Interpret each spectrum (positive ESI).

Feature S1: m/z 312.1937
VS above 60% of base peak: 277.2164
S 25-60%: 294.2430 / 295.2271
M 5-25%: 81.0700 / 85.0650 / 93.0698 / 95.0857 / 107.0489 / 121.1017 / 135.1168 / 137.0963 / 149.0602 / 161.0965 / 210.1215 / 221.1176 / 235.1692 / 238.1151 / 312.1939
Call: By mass alone: 137.0963 C9H13O+, 135.1168 C10H15+, 121.1017 C9H13+, 107.0489 C7H7O+, 95.0857 C7H11+, 93.0698 C7H9+, 85.0650 C5H9O+, 81.0700 C6H9+. Observed at 554 s.

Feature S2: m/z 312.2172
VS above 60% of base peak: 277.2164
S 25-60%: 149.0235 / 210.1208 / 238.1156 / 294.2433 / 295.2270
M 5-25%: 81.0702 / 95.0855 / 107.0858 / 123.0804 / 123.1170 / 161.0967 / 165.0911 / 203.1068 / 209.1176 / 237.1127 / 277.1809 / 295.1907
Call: Best ion formula, uncertain: C17H30NO4+. Some main peaks are unassigned, so the spectrum may be mixed. Observed at 552 s.

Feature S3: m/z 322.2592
VS above 60% of base peak: 199.1695
S 25-60%: 115.0755 [C6H11O2+] / 115.1119 [C7H15O+] / 173.1538 [C10H21O2+]
M 5-25%: 97.0649 [C6H9O+] / 117.0911 [C6H13O2+] / 287.1644
W below 5%: 83.0857 / 95.0858 / 107.0856 [C8H11+] / 151.1116 / 156.1385 / 184.1328 / 191.1287 / 231.1012 / 250.1785 / 305.1744 / 305.2338
Call: Ion C16H36NO5+, likely [M+NH4]+ of C16H32O5; structure open. Observed at 563 s.

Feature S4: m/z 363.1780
VS above 60% of base peak: 248.1022 [C12H17NaO4+•] / 363.1782 [C18H28NaO6+ precursor]
S 25-60%: 175.0732 [C9H12NaO2+]
M 5-25%: 233.0787 [C11H14NaO4+] / 249.1100 [C12H18NaO4+]
Call: Ion C18H28NaO6+, likely [M+Na]+ of C18H28O6; structure open. Observed at 555 s.

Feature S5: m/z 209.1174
VS above 60% of base peak: 209.1176 [C12H17O3+ precursor]
S 25-60%: 149.0959 [C10H13O+ loss of C2H4O2] / 153.0914 [C9H13O2+ loss of C3H4O] / 193.1223
M 5-25%: 82.9450 / 83.0493 [C5H7O+] / 93.0699 [C7H9+] / 97.0648 [C6H9O+] / 107.0852 [C8H11+] / 111.0443 [C6H7O2+ loss of C6H10O] / 121.1017 [C9H13+ loss of C3H4O3] / 125.0596 [C7H9O2+ loss of C5H8O] / 135.1166 [C10H15+ loss of C2H2O3] / 139.0751 [C8H11O2+ loss of C4H6O] / 153.0550 [C8H9O3+ loss of C4H8] / 163.1115 [C11H15O+ loss of CH2O2] / 181.1225 [C11H17O2+ loss of CO] / 191.1070 [C12H15O2+ loss of H2O]
Call: Composition C12H17O3+; not identified further. Observed at 550 s.

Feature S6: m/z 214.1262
VS above 60% of base peak: 102.0009 [C3H4NOS+]
S 25-60%: 95.0857 [C7H11+] / 214.1261 [C11H20NOS+ precursor]
M 5-25%: 81.0702 [C6H9+] / 83.0858 [C6H11+] / 85.0651 [C5H9O+] / 109.1015 [C8H13+] / 119.0856 [C9H11+ loss of C2H9NOS] / 133.1015 / 161.1327 / 179.1432
W below 5%: 97.0649 / 100.1121 [C6H14N+] / 105.0699 / 135.1170 / 137.1327 / 169.1703 / 197.1546
Call: Ion C11H20NOS+, likely [M+H]+ of C11H19NOS; structure open. Observed at 559 s.

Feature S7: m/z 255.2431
VS above 60% of base peak: 210.1854 [C13H24NO+ loss of C2H7N] / 255.2433 [C15H31N2O+ precursor]
S 25-60%: 238.2167 [C15H28NO+ loss of NH3]
M 5-25%: 81.0702 [C6H9+] / 95.0857 [C7H11+] / 107.0853 [C8H11+] / 109.1012 [C8H13+] / 121.1013 [C9H13+] / 123.0804 [C8H11O+] / 191.1796 [C14H23+ loss of CH8N2O] / 237.1852
W below 5%: 83.0856 [C6H11+] / 93.0699 [C7H9+] / 98.9841 / 135.1169 [C10H15+] / 161.1325 / 201.1635 / 219.1747
Call: Best ion formula, uncertain: C15H31N2O+. The call may need more than this one scan. Observed at 553 s.

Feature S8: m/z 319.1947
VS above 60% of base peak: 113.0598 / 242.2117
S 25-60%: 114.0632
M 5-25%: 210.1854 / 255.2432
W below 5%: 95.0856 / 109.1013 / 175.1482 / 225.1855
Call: Best ion formula, uncertain: C15H28NO6+. The selected precursor is its M+1 isotope peak. Observed at 554 s.

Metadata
Source given for the study: Ocean Environmental Samples
MS platform: Q Exactive
Sample metadata: method: Q Exactive
Project: 220420 CCEP2107Colimitation EnvMetabOrbi
